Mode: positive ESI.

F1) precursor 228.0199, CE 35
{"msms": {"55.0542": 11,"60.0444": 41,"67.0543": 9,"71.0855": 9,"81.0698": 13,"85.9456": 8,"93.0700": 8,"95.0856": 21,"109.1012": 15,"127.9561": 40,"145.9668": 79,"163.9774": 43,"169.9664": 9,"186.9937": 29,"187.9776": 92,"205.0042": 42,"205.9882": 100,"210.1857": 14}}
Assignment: Not annotated. The spectrum may be mixed. Observed at 32 s.

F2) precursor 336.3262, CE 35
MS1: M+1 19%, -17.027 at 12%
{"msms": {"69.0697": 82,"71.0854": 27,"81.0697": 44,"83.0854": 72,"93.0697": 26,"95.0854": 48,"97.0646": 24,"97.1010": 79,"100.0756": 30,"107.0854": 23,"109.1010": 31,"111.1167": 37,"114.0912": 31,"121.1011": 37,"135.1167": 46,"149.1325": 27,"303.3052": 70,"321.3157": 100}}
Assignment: The ion is C22H42NO+. Observed at 58 s.
Assigned peaks: 149.1325 C11H17+ (C11H25NO lost); 135.1167 C10H15+; 121.1011 C9H13+; 114.0912 C6H12NO+; 111.1167 C8H15+; 109.1010 C8H13+; 107.0854 C8H11+; 100.0756 C5H10NO+; 97.1010 C7H13+; 97.0646 C6H9O+; 95.0854 C7H11+; 93.0697 C7H9+; 83.0854 C6H11+; 81.0697 C6H9+; 71.0854 C5H11+; 69.0697 C5H9+

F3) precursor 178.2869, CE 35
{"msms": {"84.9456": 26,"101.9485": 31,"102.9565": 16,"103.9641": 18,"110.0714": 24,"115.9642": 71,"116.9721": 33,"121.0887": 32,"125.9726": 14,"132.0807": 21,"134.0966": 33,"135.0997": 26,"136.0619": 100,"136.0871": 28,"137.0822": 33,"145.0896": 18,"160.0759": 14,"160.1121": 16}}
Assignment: Not annotated. Observed at 73 s.

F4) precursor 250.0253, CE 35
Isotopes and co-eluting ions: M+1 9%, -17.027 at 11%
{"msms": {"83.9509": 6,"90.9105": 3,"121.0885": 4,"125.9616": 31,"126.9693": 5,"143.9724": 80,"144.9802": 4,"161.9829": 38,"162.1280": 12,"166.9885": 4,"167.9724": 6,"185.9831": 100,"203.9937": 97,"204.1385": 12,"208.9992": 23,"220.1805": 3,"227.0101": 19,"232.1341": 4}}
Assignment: Reads as inorganic or metal-containing ion. Observed at 94 s.

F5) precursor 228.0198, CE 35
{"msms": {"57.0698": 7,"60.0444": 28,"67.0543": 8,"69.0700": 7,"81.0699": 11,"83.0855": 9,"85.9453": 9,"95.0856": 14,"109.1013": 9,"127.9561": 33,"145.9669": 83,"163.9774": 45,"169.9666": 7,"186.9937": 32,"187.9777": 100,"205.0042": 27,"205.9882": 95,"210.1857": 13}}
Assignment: Unassigned. The spectrum may be mixed. Observed at 133 s.

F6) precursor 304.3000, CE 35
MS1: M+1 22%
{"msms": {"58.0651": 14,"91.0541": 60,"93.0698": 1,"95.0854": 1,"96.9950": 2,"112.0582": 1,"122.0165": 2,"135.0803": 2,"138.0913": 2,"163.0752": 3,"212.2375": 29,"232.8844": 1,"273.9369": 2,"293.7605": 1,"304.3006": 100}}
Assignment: [M]+ of C21H38N; a weak lead is Benzododecinium, CCCCCCCCCCCC[N+](C)(C)Cc1ccccc1 or something close to it. Observed at 138 s.
Assigned peaks: 304.3006 precursor; 212.2375 C14H30N+ (C7H8 lost); 91.0541 C7H7+; 58.0651 C3H8N+
Ranked candidates for C21H38N [M]+: Benzododecinium, CCCCCCCCCCCC[N+](C)(C)Cc1ccccc1: 0.69; none of these: 0.31

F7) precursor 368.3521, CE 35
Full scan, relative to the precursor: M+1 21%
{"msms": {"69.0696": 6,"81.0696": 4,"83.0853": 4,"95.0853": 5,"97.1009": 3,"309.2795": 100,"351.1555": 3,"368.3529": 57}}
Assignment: Tentatively the lipid FA 18:1 ester of choline (C23H46NO2, [M]+). Observed at 143 s.
Assigned peaks: 368.3529 precursor; 309.2795 C20H37O2+ (C3H9N lost); 95.0853 C7H11+; 69.0696 C5H9+

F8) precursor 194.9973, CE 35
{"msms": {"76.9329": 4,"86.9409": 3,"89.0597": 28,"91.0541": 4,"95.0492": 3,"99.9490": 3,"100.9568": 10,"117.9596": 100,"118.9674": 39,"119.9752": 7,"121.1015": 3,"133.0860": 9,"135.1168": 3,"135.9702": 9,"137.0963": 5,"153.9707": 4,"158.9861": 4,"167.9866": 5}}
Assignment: Reads as inorganic or metal-containing ion. The spectrum may be mixed. Observed at 145 s.

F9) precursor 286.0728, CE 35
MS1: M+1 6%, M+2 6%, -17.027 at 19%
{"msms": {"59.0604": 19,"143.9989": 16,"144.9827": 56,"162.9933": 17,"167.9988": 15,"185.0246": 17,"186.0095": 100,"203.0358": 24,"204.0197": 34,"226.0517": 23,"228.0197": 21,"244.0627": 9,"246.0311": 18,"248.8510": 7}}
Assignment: Losses from the precursor: C2H4O2 to 226.0517. Small ions: 59.0604 C2H7N2+. Observed at 232 s.

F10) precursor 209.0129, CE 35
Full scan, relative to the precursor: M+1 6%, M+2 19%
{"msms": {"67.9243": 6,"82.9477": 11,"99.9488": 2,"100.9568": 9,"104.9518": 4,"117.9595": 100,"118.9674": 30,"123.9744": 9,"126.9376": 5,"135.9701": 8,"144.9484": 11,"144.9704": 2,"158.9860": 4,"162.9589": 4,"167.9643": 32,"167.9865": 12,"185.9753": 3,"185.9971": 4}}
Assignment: Reads as inorganic or metal-containing ion. Observed at 236 s.

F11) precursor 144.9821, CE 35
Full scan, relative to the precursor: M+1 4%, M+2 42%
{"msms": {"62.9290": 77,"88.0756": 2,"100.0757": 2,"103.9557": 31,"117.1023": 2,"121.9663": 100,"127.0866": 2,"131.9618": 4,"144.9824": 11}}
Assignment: Reads as inorganic or metal-containing ion. Observed at 239 s.

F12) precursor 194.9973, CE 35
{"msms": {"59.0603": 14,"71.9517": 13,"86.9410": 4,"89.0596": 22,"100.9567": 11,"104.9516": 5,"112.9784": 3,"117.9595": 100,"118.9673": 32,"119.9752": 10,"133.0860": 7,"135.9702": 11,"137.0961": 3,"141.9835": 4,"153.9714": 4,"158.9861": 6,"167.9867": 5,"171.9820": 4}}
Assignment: Reads as inorganic or metal-containing ion. The spectrum may be mixed. Observed at 265 s.

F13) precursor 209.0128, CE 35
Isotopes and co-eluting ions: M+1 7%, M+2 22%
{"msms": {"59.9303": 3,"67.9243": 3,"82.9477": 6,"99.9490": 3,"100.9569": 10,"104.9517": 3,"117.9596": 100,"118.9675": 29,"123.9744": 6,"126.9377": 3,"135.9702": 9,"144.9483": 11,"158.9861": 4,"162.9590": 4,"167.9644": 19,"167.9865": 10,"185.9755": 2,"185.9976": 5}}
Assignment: Reads as inorganic or metal-containing ion. Observed at 272 s.

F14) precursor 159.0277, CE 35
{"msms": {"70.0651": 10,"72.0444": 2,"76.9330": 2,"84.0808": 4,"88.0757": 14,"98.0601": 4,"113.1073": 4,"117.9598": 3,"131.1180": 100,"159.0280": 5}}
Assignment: The ion is C5H4N4NaO+. Another ion of the same compound would help confirm this. Some main peaks are unassigned, so the spectrum may be mixed. The spectrum may be mixed. Observed at 281 s.

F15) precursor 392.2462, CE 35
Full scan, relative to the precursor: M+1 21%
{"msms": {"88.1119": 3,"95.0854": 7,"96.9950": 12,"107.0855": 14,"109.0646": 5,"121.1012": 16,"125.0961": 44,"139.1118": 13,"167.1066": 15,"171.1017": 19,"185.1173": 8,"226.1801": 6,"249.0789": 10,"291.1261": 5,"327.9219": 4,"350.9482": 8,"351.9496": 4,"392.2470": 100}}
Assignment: Candidate ion formulas, none certain: C19H38NO5S+, score 0.71. If right, neutral C19H37NO5S, [M+H]+. If C19H38NO5S+: assigned ions: 291.1261 C13H23O5S+, 249.0789 C10H17O5S+, 226.1801 C13H24NO2+, 185.1173 C10H17O3+, 171.1017 C9H15O3+, 167.1066 C10H15O2+, 139.1118 C9H15O+, 125.0961 C8H13O+, 121.1012 C9H13+, 109.0646 C7H9O+, 107.0855 C8H11+, 96.9950 CH5O3S+, 95.0854 C7H11+, 88.1119 C5H14N+. Observed at 301 s.

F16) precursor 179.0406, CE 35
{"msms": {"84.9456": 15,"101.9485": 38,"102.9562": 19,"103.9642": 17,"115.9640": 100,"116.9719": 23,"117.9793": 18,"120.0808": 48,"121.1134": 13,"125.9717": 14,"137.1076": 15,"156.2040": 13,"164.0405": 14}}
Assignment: No annotation. Observed at 313 s.

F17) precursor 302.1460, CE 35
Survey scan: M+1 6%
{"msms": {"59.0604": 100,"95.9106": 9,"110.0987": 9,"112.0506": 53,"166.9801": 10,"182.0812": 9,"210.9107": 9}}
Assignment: Candidate ion formulas, none certain: C11H20N5O5+, score 0.68. If right, neutral C11H19N5O5, [M+H]+. If C11H20N5O5+: main product ions: 182.0812 C9H12NO3+, 112.0506 C4H6N3O+, 59.0604 C2H7N2+. Observed at 348 s.

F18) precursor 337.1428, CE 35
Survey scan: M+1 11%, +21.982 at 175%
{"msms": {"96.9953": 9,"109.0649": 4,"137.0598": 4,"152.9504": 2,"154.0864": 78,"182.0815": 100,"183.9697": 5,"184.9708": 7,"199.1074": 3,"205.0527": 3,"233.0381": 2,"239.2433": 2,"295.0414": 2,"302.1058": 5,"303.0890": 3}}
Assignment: Tentative composition C13H25N2O6S+. Observed at 361 s.
Assigned peaks: 302.1058 C13H20NO5S+ (H2O + NH3 lost); 182.0815 C9H12NO3+ (C4H13NO3S lost); 154.0864 C8H12NO2+ (C5H13NO4S lost); 96.9953 CH5O3S+

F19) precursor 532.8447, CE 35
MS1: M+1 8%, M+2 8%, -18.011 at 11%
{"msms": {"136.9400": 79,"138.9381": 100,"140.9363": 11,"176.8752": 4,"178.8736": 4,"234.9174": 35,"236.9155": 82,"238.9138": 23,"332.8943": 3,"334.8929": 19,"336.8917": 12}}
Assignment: Reads as inorganic or metal-containing ion. Observed at 394 s.

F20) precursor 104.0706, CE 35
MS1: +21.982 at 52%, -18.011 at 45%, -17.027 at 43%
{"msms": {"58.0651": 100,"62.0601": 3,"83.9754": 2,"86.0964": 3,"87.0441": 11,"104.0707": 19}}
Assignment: C4H10NO2+; most likely C4H9NO2 as [M+H]+. No structure assigned. Class: Carboxylic acids and derivatives. Observed at 406 s.
Assigned peaks: 104.0707 precursor; 87.0441 C4H7O2+ (NH3 lost); 58.0651 C3H8N+ (CH2O2 lost)
Ranked candidates for C4H9NO2 [M+H]+: Dimethylglycine, CN(C)CC(=O)O: 0.30; N-Ethylglycine, CCNCC(=O)O: 0.08; 2-hydroxybutanamide, CCC(O)C(N)=O: 0.05; none of these: 0.57

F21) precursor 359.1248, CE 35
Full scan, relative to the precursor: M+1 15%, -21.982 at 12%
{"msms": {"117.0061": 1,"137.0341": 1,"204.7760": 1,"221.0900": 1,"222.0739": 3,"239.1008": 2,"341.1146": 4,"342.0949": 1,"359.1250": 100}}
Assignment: Losses from the precursor: H2O to 341.1146. Small ions: 137.0341 C6H5N2O2+. Candidate ion formulas, none certain: C13H24N2NaO6S+, score 0.16. Observed at 407 s.

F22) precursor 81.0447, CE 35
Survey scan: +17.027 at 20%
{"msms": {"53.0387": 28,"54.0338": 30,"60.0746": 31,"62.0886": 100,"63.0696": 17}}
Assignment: Tentative composition C4H5N2+. Some main peaks are unassigned, so the spectrum may be mixed. Observed at 450 s.

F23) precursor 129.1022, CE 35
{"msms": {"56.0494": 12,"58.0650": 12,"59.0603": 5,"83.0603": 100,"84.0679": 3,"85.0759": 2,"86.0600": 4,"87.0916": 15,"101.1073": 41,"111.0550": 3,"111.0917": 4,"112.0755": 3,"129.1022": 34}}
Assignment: C6H13N2O+; most likely C6H12N2O as [M+H]+. No structure assigned. The spectrum may be mixed. Observed at 472 s.
Assigned peaks: 129.1022 precursor; 111.0917 C6H11N2+ (H2O lost); 101.1073 C5H13N2+ (CO lost); 87.0916 C4H11N2+ (C2H2O lost); 83.0603 C4H7N2+ (C2H6O lost); 59.0603 C2H7N2+ (C4H6O lost); 58.0650 C3H8N+ (C3H5NO lost); 56.0494 C3H6N+ (C3H7NO lost)

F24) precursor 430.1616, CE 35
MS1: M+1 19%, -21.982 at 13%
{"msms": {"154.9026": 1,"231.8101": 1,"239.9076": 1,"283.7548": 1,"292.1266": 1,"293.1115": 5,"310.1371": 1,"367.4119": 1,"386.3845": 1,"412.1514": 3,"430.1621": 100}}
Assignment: Losses from the precursor: H2O to 412.1514. Candidate ion formulas, none certain: C16H29N3NaO7S+, score 0.72; C22H28N3O2S2+, score 0.28. If right, neutral C16H29N3O7S, [M+Na]+. If C16H29N3NaO7S+: fragments: 412.1514 C16H27N3NaO6S+, 310.1371 C12H21N3NaO5+, 293.1115 C12H18N2NaO5+, 292.1266 C12H19N3NaO4+. Observed at 476 s.

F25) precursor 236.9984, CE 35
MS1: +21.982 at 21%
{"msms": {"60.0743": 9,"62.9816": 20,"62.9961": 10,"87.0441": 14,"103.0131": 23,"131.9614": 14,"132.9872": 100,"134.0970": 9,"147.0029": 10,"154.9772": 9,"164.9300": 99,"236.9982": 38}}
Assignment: Reads as inorganic or metal-containing ion. A better scan would help confirm this. Observed at 508 s.

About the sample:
Organism or sample type: Homo sapiens
MS platform: Thermo Orbitrap Fusion Lumos Tribrid
Method: HILIC positive mode
Material: pre-infusion CD19 CAR-T cells
Clinical group: leukemia
Sample: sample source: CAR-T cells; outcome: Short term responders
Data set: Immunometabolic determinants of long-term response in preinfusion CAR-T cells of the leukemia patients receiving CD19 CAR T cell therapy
